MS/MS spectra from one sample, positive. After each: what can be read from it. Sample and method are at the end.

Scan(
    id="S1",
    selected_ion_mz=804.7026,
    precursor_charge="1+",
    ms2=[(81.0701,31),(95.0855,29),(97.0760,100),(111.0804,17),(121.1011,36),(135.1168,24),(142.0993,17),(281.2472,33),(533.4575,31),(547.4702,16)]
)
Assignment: Tentative composition C50H94NO6+. A better scan would help confirm this. Confidence 0.53. tR 10.0 min.
Annotated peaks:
- 81.0701 C6H9+
- 95.0855 C7H11+
- 111.0804 C7H11O+
- 281.2472 C18H33O2+
- 533.4575 C34H61O4+
- 547.4702 C35H63O4+

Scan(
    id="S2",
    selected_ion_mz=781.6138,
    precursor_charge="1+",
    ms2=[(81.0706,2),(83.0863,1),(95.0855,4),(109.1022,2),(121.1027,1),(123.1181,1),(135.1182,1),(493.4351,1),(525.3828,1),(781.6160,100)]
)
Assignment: Fragments with one fitting formula: 109.1022 C8H13+, 95.0855 C7H11+, 83.0863 C6H11+, 81.0706 C6H9+. No confident formula. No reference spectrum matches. tR 9.8 min.

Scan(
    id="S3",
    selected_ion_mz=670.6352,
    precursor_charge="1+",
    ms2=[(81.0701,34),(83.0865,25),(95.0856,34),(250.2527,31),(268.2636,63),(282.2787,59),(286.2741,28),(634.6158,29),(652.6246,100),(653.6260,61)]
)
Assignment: Probably Cer 41:0;O4, C41H83NO5, as [M+H]+. Confidence 0.90. tR 10.0 min.
Annotated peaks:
- 81.0701 C6H9+
- 83.0865 C6H11+
- 95.0856 C7H11+
- 250.2527 C17H32N+
- 268.2636 C17H34NO+
- 282.2787 C18H36NO+
- 286.2741 C17H36NO2+
- 634.6158 C41H80NO3+ loss of 2 H2O
- 652.6246 C41H82NO4+ loss of H2O

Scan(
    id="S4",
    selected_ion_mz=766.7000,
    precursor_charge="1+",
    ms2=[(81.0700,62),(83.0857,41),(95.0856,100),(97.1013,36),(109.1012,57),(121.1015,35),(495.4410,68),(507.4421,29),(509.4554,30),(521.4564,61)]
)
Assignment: Fragments with one fitting formula: 109.1012 C8H13+, 97.1013 C7H13+, 95.0856 C7H11+, 83.0857 C6H11+, 81.0700 C6H9+. No confident formula. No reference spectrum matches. tR 9.6 min.

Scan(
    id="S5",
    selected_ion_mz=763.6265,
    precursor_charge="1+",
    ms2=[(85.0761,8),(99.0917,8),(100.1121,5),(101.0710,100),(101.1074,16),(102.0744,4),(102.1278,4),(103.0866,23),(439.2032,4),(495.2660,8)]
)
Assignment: Fragments with one fitting formula: 103.0866 C4H11N2O+, 101.1074 C5H13N2+, 101.0710 C4H9N2O+, 99.0917 C5H11N2+, 85.0761 C4H9N2+. No confident formula. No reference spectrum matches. tR 10.0 min.

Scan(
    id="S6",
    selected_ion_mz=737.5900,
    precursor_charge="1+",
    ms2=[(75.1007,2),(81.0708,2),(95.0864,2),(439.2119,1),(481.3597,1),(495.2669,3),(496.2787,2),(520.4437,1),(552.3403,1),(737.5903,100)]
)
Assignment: Fragments with one fitting formula: 95.0864 C7H11+, 81.0708 C6H9+. No confident formula. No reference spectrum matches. tR 10.0 min.

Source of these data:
Listed for the study as a whole: Homo sapiens, Propionibacterium acnes
Acquired on: Q Exactive
Preparation in this study: Hair follicle extracts analysed by LC-MS/MS on a Q Exactive (untargeted); targeted detection on a triple quadrupole.
Study: hair follicles propimycin detection
